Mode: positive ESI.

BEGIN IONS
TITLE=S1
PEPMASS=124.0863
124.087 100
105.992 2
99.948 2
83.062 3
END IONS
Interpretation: Ion formula C6H10N3+; adduct and structure open. This scan alone may not settle the call. It comes off at 6.5 min.

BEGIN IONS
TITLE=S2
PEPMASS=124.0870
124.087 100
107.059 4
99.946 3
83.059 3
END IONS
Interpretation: Ion formula C6H10N3+; adduct and structure open. This scan alone may not settle the call. It comes off at 6.5 min.

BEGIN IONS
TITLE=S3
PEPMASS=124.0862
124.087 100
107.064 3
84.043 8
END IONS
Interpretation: Ion formula C6H10N3+; adduct and structure open. This scan alone may not settle the call. It comes off at 6.5 min.

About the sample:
Mass spectrometer: maXis
Study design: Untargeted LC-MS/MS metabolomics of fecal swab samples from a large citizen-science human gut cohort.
Run type: blank
Data set: AmericanGut3K dataset
Repository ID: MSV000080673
